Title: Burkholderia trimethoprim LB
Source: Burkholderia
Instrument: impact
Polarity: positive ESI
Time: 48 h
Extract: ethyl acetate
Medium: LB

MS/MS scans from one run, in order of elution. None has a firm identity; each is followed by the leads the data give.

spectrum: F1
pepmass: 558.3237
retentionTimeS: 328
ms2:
  70.066: 28  # C4H8N+
  126.054: 5  # C6H8NO2+
  171.150: 7  # C9H19N2O+
  263.138: 58  # C14H19N2O3+
  264.143: 9
  360.191: 100
  361.195: 19
  558.328: 7  # precursor
Annotation: Likely CC(C)C(N)C(=O)NC(C(=O)N1CCCC1C(=O)N1CCCC1C(=O)NC(Cc1ccccc1)C(=O)O)C(C)C or a close isomer (C29H43N5O6, [M+H]+). Class: Polypeptides.
Chance of each structure for C29H43N5O6 [M+H]+: 79% CC(C)C(N)C(=O)NC(C(=O)N1CCCC1C(=O)N1CCCC1C(=O)NC(Cc1ccccc1)C(=O)O)C(C)C | 21% other

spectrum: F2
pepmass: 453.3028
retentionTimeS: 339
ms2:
  70.066: 10  # C4H8N+
  86.097: 28  # C5H12N+
  98.097: 9  # C6H12N+
  114.091: 4  # C6H12NO+
  154.159: 37  # C10H20N+
  155.162: 6
  182.155: 9  # C11H20NO+
  195.149: 18  # C11H19N2O+
  199.180: 10  # C11H23N2O+
  211.181: 16  # C12H23N2O+
  215.139: 18  # C10H19N2O3+
  227.175: 100  # C12H23N2O2+
  228.179: 11
  239.175: 4  # C13H23N2O2+
  340.223: 5  # C17H30N3O4+ (loss of C6H11NO)
  453.307: 28  # precursor
Annotation: C23H41N4O5+; most likely C23H40N4O5 as [M+H]+. No structure assigned.

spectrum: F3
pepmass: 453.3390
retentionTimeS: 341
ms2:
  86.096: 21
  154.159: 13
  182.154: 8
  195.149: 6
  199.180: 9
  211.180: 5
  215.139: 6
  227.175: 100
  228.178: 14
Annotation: Possibly a dimer of the ion at 227.175. By mass alone: 154.159 C10H20N+, 86.096 C5H12N+. No confident formula. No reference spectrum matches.

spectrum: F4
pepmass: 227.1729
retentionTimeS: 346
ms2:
  69.071: 3  # C5H9+ (loss of C7H14N2O2)
  72.045: 7  # C3H6NO+ (loss of C9H17NO)
  86.097: 74  # C5H12N+ (loss of C7H11NO2)
  87.100: 4
  98.097: 4  # C6H12N+ (loss of C6H11NO2)
  114.091: 16  # C6H12NO+ (loss of C6H11NO)
  154.159: 20  # C10H20N+ (loss of C2H3NO2)
  182.154: 15  # C11H20NO+ (loss of CH3NO)
  199.181: 19  # C11H23N2O+ (loss of CO)
  227.175: 100  # precursor
Annotation: [M+H]+ of C12H22N2O2; a weak lead is Cyclo(L-leucyl-leucyl), CC(C)CC1NC(=O)C(CC(C)C)NC1=O or something close to it. Class: Carboxylic acids and derivatives.
Chance of each structure for C12H22N2O2 [M+H]+: 52% Cyclo(L-leucyl-leucyl), CC(C)CC1NC(=O)C(CC(C)C)NC1=O | 4% Cyclo-(Leu-Ile), CCC(C)C1N=C(O)C(CC(C)C)N=C1O | 44% other

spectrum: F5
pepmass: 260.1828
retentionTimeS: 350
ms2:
  82.066: 7  # C5H8N+ (loss of C8H18O4)
  100.076: 100  # C5H10NO+ (loss of C8H16O3)
  101.060: 5  # C5H9O2+ (loss of C8H17NO2)
  101.079: 5
  102.055: 10  # C4H8NO2+ (loss of C9H18O2)
  107.049: 4  # C7H7O+ (loss of C6H19NO3)
  118.086: 7  # C5H12NO2+ (loss of C8H14O2)
  120.065: 6  # C4H10NO3+ (loss of C9H16O)
  120.080: 21  # C8H10N+ (loss of C5H16O4)
  136.076: 4  # C8H10NO+ (loss of C5H16O3)
  242.174: 10  # C13H24NO3+ (loss of H2O)
  260.185: 11  # precursor
Annotation: Best ion formula, uncertain: C13H26NO4+.

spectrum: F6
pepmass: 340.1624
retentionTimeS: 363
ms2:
  107.049: 25  # C7H7O+
  136.063: 10
  137.069: 5
  168.052: 11
  190.098: 6  # C10H12N3O+ (loss of C9H10O2)
  206.128: 6  # C11H16N3O+ (loss of C8H6O2)
  218.092: 8  # C11H12N3O2+ (loss of C8H10O)
  219.100: 13
  233.116: 12  # C14H17O3+ (loss of C5H5N3)
  234.123: 100  # C12H16N3O2+ (loss of C7H6O)
  235.128: 11
  340.166: 77  # precursor
Annotation: C19H22N3O3+; most likely C19H21N3O3 as [M+H]+. No structure assigned.

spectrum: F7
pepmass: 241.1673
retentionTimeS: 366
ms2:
  91.055: 9  # C7H7+ (loss of C9H14N2)
  124.112: 4  # C8H14N+ (loss of C8H7N)
  156.101: 3
  185.107: 8  # C12H13N2+ (loss of C4H8)
  186.114: 8
  224.128: 11
  241.169: 100  # precursor
Annotation: Composition C16H21N2+; not identified further.

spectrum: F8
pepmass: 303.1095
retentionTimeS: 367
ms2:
  86.097: 7
  91.054: 9  # C7H7+
  120.080: 4
  130.065: 5  # C9H8N+ (loss of C10H7NO2)
  136.076: 4
  141.102: 4
  146.096: 9
  158.060: 14  # C10H8NO+ (loss of C9H7NO)
  192.102: 14
  211.108: 5
  245.108: 11  # C17H13N2+ (loss of C2H2O2)
  246.114: 13
  260.095: 4
  274.109: 40
  275.115: 20  # C18H15N2O+ (loss of CO)
  303.113: 100  # precursor
Annotation: C19H15N2O2+; most likely C19H14N2O2 as [M+H]+. No structure assigned.

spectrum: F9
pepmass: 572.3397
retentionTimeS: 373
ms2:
  70.066: 44  # C4H8N+
  72.081: 6  # C4H10N+
  98.060: 12  # C5H8NO+
  120.080: 18  # C8H10N+
  126.054: 14  # C6H8NO2+
  169.133: 22  # C9H17N2O+
  195.113: 6  # C10H15N2O2+
  197.128: 22  # C10H17N2O2+
  217.133: 32  # C13H17N2O+
  218.137: 6
  245.128: 18  # C14H17N2O2+
  263.140: 5  # C14H19N2O3+
  279.170: 19  # C15H23N2O3+
  360.193: 7  # C19H26N3O4+
  376.223: 21
  473.275: 19  # C25H37N4O5+ (loss of C5H9NO)
  474.279: 8
  572.343: 100  # precursor
Annotation: [M+H]+ of C30H45N5O6; a weak lead is CC(C)CC(NC(=O)C(Cc1ccccc1)NC(=O)C1CCCN1C(=O)C1CCCN1C(=O)C(N)C(C)C)C(=O)O or something close to it. Class: Polypeptides.
Chance of each structure for C30H45N5O6 [M+H]+: 62% CC(C)CC(NC(=O)C(Cc1ccccc1)NC(=O)C1CCCN1C(=O)C1CCCN1C(=O)C(N)C(C)C)C(=O)O | 38% other

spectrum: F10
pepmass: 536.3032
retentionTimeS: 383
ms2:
  70.066: 24  # C4H8N+
  120.065: 7  # C4H10NO3+
  229.155: 62  # C11H21N2O3+
  230.159: 7
  246.169: 5
  268.153: 9
  308.159: 5
  326.207: 100  # C16H28N3O4+
  327.209: 19
Annotation: Best ion formula, uncertain: C26H42N5O7+.

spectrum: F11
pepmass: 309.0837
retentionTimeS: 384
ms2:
  180.081: 5  # C13H10N+ (loss of C4H3NO4)
  205.076: 10  # C14H9N2+ (loss of C3H4O4)
  206.083: 33
  207.090: 14  # C14H11N2+ (loss of C3H2O4)
  217.075: 5  # C15H9N2+ (loss of C2H4O4)
  234.078: 6
  235.086: 14  # C15H11N2O+ (loss of C2H2O3)
  263.081: 100  # C16H11N2O2+ (loss of CH2O2)
  264.085: 18
  281.091: 4  # C16H13N2O3+ (loss of CO)
  291.076: 21  # C17H11N2O3+ (loss of H2O)
  309.086: 53  # precursor
Annotation: [M+H]+ of C17H12N2O4, probably Flazin, O=C(O)c1cc2c([nH]c3ccccc32)c(-c2ccc(CO)o2)n1. Class: Harmala alkaloids.
Chance of each structure for C17H12N2O4 [M+H]+: 81% Flazin, O=C(O)c1cc2c([nH]c3ccccc32)c(-c2ccc(CO)o2)n1 | 19% other

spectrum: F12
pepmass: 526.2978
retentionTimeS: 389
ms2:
  70.065: 28  # C4H8N+
  86.097: 13  # C5H12N+
  130.065: 8  # C9H8N+
  144.081: 22  # C10H10N+
  158.084: 33
  171.091: 83  # C11H11N2+
  172.095: 11
  181.097: 28  # C9H13N2O2+
  199.086: 9  # C12H11N2O+
  215.139: 42  # C10H19N2O3+
  227.154: 71  # C15H19N2+
  228.157: 11
  268.145: 15  # C16H18N3O+
  284.176: 10  # C17H22N3O+
  312.170: 24  # C18H22N3O2+
  395.228: 18  # C19H31N4O5+ (loss of C9H9N)
  413.218: 8
  526.302: 100  # precursor
Annotation: Best ion formula, uncertain: C28H40N5O5+.
Chance of each structure for C28H39N5O5 [M+H]+: 11% CC(C)CC1NC(C(=O)NCC(=O)N2CCCC2C(=O)NC(C(=O)O)C(C)C)Cc2c[nH]c3cccc1c23 (in silico) | 89% other

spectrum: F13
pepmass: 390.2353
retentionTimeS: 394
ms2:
  86.096: 6  # C5H12N+
  91.054: 5  # C7H7+
  105.070: 11  # C8H9+
  117.070: 7  # C9H9+
  120.081: 36  # C8H10N+
  130.065: 9  # C9H8N+
  131.072: 7
  132.081: 82  # C9H10N+
  133.083: 9
  143.085: 5  # C11H11+
  188.143: 100  # C13H18N+
  189.147: 15
  231.149: 13  # C14H19N2O+ (loss of C7H13NO3)
  245.164: 8  # C15H21N2O+ (loss of C6H11NO3)
  273.160: 21  # C16H21N2O2+ (loss of C5H11NO2)
  277.154: 45  # C15H21N2O3+ (loss of C6H11NO)
  278.159: 7
  390.238: 64  # precursor
Annotation: Best ion formula, uncertain: C21H32N3O4+.

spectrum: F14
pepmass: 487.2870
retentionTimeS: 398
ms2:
  70.065: 39  # C4H8N+
  105.070: 18  # C8H9+
  120.081: 5  # C8H10N+
  127.086: 6  # C6H11N2O+
  132.080: 77  # C9H10N+
  133.084: 7
  188.143: 100  # C13H18N+
  189.147: 14
  215.138: 89  # C10H19N2O3+
  216.141: 10
  229.133: 47  # C14H17N2O+
  230.136: 8
  245.164: 43  # C15H21N2O+
  246.167: 7
  257.129: 5  # C15H17N2O2+
  273.159: 25  # C16H21N2O2+
  374.206: 14  # C20H28N3O4+ (loss of C6H11NO)
  487.291: 87  # precursor
Annotation: C26H39N4O5+; most likely C26H38N4O5 as [M+H]+. No structure assigned.

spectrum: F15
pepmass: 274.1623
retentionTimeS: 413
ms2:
  86.006: 6
  112.039: 11  # C5H6NO2+ (loss of C8H18O3)
  127.112: 5  # C8H15O+ (loss of C5H9NO4)
  130.050: 22  # C5H8NO3+ (loss of C8H16O2)
  132.011: 11
  144.044: 100  # C9H6NO+ (loss of C4H18O4)
  145.048: 7
  148.060: 11  # C5H10NO4+ (loss of C8H14O)
  272.125: 5
  274.164: 10  # precursor
Annotation: C13H24NO5+; most likely C13H23NO5 as [M+H]+. No structure assigned. Class: Carboxylic acids and derivatives.
Chance of each structure for C13H23NO5 [M+H]+: 27% Glu-C8:0, CCCCCCCC(=O)NC(CCC(=O)O)C(=O)O | 73% other

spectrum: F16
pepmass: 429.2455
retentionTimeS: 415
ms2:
  86.096: 30  # C5H12N+
  130.065: 18  # C9H8N+
  132.080: 14  # C9H10N+
  144.080: 47  # C10H10N+
  157.076: 18  # C10H9N2+
  158.083: 100
  159.089: 18
  171.091: 71  # C11H11N2+
  198.118: 12
  199.087: 11  # C12H11N2O+
  210.128: 10  # C15H16N+
  227.154: 84  # C15H19N2+
  228.157: 13
  298.176: 79  # C14H24N3O4+ (loss of C9H9N)
  299.179: 10
  312.171: 12  # C18H22N3O2+ (loss of C5H11NO2)
  316.166: 31  # C17H22N3O3+ (loss of C6H11NO)
  429.249: 93  # precursor
Annotation: C23H33N4O4+; most likely C23H32N4O4 as [M+H]+. No structure assigned.

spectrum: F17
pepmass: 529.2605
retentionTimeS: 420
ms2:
  70.065: 12  # C4H8N+
  130.065: 19  # C9H8N+
  227.117: 100  # C14H15N2O+
  228.120: 15
  229.154: 20  # C11H21N2O3+
  255.113: 87  # C15H15N2O2+
  256.116: 13
  283.107: 54  # C16H15N2O3+
  284.109: 5
  380.160: 23  # C21H22N3O4+ (loss of C6H15NO3)
  393.162: 8  # C19H25N2O7+ (loss of C8H12N2)
  511.255: 7  # C27H35N4O6+ (loss of H2O)
Annotation: Best ion formula, uncertain: C27H37N4O7+. Another ion of the same compound would help confirm this.

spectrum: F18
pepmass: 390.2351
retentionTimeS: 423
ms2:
  72.081: 4  # C4H10N+
  86.097: 6  # C5H12N+
  91.054: 6  # C7H7+
  105.069: 9  # C8H9+
  120.080: 39  # C8H10N+
  130.065: 7  # C9H8N+
  131.072: 8
  132.081: 74  # C9H10N+
  133.084: 6
  188.143: 100  # C13H18N+
  189.146: 12
  231.148: 11  # C14H19N2O+ (loss of C7H13NO3)
  245.165: 11  # C15H21N2O+ (loss of C6H11NO3)
  273.159: 32  # C16H21N2O2+ (loss of C5H11NO2)
  274.159: 5  # C20H20N+ (loss of CH12N2O4)
  277.154: 66  # C15H21N2O3+ (loss of C6H11NO)
  278.157: 8
  390.239: 90  # precursor
Annotation: Best ion formula, uncertain: C21H32N3O4+.

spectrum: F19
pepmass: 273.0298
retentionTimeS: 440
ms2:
  111.985: 15  # C4H2NOS+ (loss of C9H7NO2)
  116.049: 5  # C8H6N+ (loss of C5H3NO3S)
  129.995: 8  # C4H4NO2S+ (loss of C9H5NO)
  144.044: 100  # C9H6NO+ (loss of C4H3NO2S)
  145.047: 10
  273.032: 11  # precursor
Annotation: [M+H]+ of C13H8N2O3S, probably Indolokine A5, O=C(O)c1csc(C(=O)c2c[nH]c3ccccc23)n1. Class: Indoles and derivatives.
Chance of each structure for C13H8N2O3S [M+H]+: 74% Indolokine A5, O=C(O)c1csc(C(=O)c2c[nH]c3ccccc23)n1 | 3% 1H-indole-3-carbonyl 1,3-thiazole-4-carboxylate, O=C(OC(=O)c1c[nH]c2ccccc12)c1cscn1 | 23% other

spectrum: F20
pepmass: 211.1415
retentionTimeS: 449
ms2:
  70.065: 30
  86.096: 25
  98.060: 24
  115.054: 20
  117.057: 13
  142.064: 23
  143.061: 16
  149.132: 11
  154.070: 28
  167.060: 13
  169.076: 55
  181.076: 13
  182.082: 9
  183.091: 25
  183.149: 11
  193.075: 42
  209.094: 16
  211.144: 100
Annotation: Composition C11H19N2O2+; not identified further.

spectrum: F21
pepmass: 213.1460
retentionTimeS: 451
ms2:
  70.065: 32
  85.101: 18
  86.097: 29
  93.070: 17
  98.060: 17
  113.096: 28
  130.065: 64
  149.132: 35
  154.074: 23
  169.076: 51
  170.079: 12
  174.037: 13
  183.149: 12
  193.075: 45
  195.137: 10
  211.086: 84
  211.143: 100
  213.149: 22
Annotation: Precursor loses C3H9N to 154.074. By mass alone: 85.101 C6H13+. No confident formula. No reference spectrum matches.

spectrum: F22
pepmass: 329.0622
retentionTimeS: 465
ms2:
  141.069: 6  # C11H9+ (loss of C6H4O7)
  169.065: 15  # C12H9O+ (loss of C5H4O6)
  177.018: 9  # C9H5O4+ (loss of C8H8O3)
  197.059: 25  # C13H9O2+ (loss of C4H4O5)
  225.054: 5  # C14H9O3+ (loss of C3H4O4)
  227.069: 5  # C14H11O3+ (loss of C3H2O4)
  240.042: 8
  253.050: 5  # C15H9O4+ (loss of C2H4O3)
  255.063: 12  # C15H11O4+ (loss of C2H2O3)
  283.060: 100  # C16H11O5+ (loss of CH2O2)
  284.062: 14
  296.031: 24
  311.054: 30  # C17H11O6+ (loss of H2O)
  312.058: 7
Annotation: Best ion formula, uncertain: C17H13O7+. A better scan would help confirm this.

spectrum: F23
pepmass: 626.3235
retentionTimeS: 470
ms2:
  70.065: 18  # C4H8N+
  116.070: 14  # C5H10NO2+
  183.149: 53  # C10H19N2O+
  184.153: 6
  188.044: 14  # C9H6N3O2+
  206.056: 9  # C9H8N3O3+
  211.143: 25  # C11H19N2O2+
  229.154: 7  # C11H21N2O3+
  273.134: 100
  274.137: 13
  301.129: 29
  326.207: 50
  327.210: 8
  398.182: 17  # C20H24N5O4+
  399.185: 4
  511.265: 26
  512.270: 9
  626.327: 16  # precursor
Annotation: C31H44N7O7+; most likely C31H43N7O7 as [M+H]+. No structure assigned.

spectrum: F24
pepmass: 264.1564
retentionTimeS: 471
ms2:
  99.080: 5  # C6H11O+ (loss of C9H11NO2)
  103.054: 7  # C8H7+ (loss of C7H15NO3)
  120.044: 10  # C7H6NO+ (loss of C8H16O2)
  120.080: 100  # C8H10N+ (loss of C7H12O3)
  121.084: 9
  148.038: 5  # C8H6NO2+ (loss of C7H16O)
  166.085: 70  # C9H12NO2+ (loss of C6H10O)
  167.089: 8
  198.043: 5
Annotation: Tentatively Phe-C6:0, CCCCCC(=O)NC(Cc1ccccc1)C(=O)O (C15H21NO3, [M+H]+). Class: Carboxylic acids and derivatives.
Chance of each structure for C15H21NO3 [M+H]+: 65% Phe-C6:0, CCCCCC(=O)NC(Cc1ccccc1)C(=O)O | 7% 2-(4-methylpentanoylamino)-3-phenylpropanoic acid, CC(C)CCC(=O)NC(Cc1ccccc1)C(=O)O | 28% other

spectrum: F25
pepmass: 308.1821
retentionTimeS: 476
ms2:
  91.054: 11  # C7H7+
  119.049: 15  # C8H7O+ (loss of C9H19NO3)
  123.043: 23  # C7H7O2+ (loss of C10H19NO2)
  136.075: 100  # C8H10NO+ (loss of C9H16O3)
  137.078: 9
  147.045: 8  # C9H7O2+ (loss of C8H19NO2)
  165.054: 26  # C9H9O3+ (loss of C8H17NO)
  165.103: 5
  182.081: 75  # C9H12NO3+ (loss of C8H14O)
  183.083: 8
  193.096: 7
Annotation: Tentatively Tyr-C8:0, CCCCCCCC(=O)NC(Cc1ccc(O)cc1)C(=O)O (C17H25NO4, [M+H]+). Class: Carboxylic acids and derivatives.
Chance of each structure for C17H25NO4 [M+H]+: 65% Tyr-C8:0, CCCCCCCC(=O)NC(Cc1ccc(O)cc1)C(=O)O | 35% other
